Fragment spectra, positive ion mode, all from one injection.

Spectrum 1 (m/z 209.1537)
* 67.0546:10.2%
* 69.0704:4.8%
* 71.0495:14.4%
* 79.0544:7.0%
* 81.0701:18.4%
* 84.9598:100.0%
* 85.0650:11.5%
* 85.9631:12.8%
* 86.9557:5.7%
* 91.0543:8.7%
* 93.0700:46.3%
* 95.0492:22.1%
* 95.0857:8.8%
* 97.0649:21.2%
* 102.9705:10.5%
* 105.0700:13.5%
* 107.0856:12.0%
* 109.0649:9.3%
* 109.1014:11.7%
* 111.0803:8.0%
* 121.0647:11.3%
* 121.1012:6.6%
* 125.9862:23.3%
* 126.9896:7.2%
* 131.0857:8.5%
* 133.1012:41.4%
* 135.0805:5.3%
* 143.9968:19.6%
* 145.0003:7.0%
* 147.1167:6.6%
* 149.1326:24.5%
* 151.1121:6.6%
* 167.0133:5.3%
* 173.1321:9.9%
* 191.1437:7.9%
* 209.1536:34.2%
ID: C13H21O2+; most likely C13H20O2 as [M+H]+. No structure assigned. This scan alone may not settle the call. Confidence 0.73. tR 4.0 min.
Structure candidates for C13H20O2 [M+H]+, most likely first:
9% CC(=O)C=CC12OC1(C)CCCC2(C)C
5% hydroxy-beta-ionone, CC(=O)C=CC1=C(C)CC(O)CC1(C)C
4% 6-methyl-7-(3-propan-2-ylideneoxiran-2-yl)hept-5-en-2-one, CC(=O)CCC=C(C)CC1OC1=C(C)C
82% none of these
Annotated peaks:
209.1536 C13H21O2+ (precursor)
191.1437 C13H19O+ (H2O lost)
173.1321 C13H17+ (2 H2O lost)
151.1121 C10H15O+ (C3H6O lost)
149.1326 C11H17+ (C2H4O2 lost)
147.1167 C11H15+ (C2H6O2 lost)
135.0805 C9H11O+ (C4H10O lost)
133.1012 C10H13+ (C3H8O2 lost)
131.0857 C10H11+ (C3H10O2 lost)
121.1012 C9H13+ (C4H8O2 lost)
121.0647 C8H9O+ (C5H12O lost)
111.0803 C7H11O+ (C6H10O lost)
109.1014 C8H13+
109.0649 C7H9O+
107.0856 C8H11+
105.0700 C8H9+
97.0649 C6H9O+
95.0857 C7H11+
95.0492 C6H7O+
93.0700 C7H9+
91.0543 C7H7+
85.0650 C5H9O+
81.0701 C6H9+
79.0544 C6H7+
71.0495 C4H7O+
69.0704 C5H9+
67.0546 C5H7+

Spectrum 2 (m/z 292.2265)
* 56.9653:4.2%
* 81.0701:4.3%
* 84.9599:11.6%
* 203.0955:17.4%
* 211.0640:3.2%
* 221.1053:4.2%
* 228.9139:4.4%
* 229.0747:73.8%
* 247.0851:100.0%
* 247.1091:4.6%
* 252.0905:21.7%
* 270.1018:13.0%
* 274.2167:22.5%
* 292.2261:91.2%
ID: Tentative composition C18H30NO2+. This scan alone may not settle the call. Some main peaks are unassigned, so the spectrum may be mixed. tR 4.0 min.

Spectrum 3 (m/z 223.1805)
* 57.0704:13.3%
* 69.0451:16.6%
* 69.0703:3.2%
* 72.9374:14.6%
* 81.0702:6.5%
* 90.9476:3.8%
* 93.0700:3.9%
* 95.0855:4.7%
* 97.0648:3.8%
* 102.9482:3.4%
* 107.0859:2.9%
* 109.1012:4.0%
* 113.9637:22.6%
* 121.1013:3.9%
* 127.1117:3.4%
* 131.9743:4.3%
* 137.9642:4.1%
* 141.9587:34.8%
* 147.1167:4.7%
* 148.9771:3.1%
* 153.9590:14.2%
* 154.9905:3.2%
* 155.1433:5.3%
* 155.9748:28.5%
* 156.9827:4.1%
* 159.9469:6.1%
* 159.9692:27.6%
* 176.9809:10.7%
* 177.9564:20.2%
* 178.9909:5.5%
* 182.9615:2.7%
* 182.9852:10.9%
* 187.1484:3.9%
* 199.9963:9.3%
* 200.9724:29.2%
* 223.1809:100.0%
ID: Tentative composition C13H23N2O+. Some main peaks are unassigned, so the spectrum may be mixed. tR 4.0 min.

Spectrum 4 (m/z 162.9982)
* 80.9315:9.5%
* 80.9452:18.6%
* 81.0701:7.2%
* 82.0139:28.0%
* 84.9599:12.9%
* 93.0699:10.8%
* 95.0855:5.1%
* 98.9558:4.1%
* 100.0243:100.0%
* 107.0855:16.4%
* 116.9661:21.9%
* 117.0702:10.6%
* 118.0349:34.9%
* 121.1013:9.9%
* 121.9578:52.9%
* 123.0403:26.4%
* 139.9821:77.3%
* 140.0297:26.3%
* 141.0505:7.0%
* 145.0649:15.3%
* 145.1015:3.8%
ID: Reads as inorganic or metal-containing ion. This scan alone may not settle the call. Confidence 0.78. tR 4.0 min.

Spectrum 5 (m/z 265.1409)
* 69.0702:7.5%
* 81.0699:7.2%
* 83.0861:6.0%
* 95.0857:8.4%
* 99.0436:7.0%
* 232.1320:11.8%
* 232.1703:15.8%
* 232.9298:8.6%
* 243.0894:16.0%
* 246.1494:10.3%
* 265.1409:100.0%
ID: Tentative composition C13H22NaO4+. Another ion of the same compound would help confirm this. tR 4.0 min.

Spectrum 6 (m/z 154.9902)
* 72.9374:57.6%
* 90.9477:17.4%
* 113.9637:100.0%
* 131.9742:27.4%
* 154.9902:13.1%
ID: Reads as inorganic or metal-containing ion. Confidence 0.80. tR 4.0 min.

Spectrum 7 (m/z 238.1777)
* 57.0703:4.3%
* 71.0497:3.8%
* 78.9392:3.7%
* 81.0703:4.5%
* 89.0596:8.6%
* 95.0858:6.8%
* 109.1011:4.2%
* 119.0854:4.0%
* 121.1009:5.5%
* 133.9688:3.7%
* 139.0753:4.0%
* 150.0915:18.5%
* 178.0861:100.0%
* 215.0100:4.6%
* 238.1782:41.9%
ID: The ion is C12H25NNaO2+. Another ion of the same compound would help confirm this. Some main peaks are unassigned, so the spectrum may be mixed. tR 4.0 min.

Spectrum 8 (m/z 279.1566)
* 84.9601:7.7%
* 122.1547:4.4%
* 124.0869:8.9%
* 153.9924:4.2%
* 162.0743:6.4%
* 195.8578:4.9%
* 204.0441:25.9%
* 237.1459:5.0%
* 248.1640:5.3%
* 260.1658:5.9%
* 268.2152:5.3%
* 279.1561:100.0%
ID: Tentative composition C14H24NaO4+. Another ion of the same compound would help confirm this. tR 4.0 min.

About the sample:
Species: Mus musculus
MS platform: Q Exactive
Study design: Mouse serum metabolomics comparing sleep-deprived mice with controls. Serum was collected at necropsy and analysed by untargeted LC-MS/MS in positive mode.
Sample: health: healthy; method: C18 reverse phase, positive mode, Q Exactive; material: serum; treatment: control (no sleep deprivation); strain: C57BL/6N; extract: methanol-water (4:1)
Title: ONR Primary - plasma
Tags: sleep, GNPS, plasma, metabolomics
Accession: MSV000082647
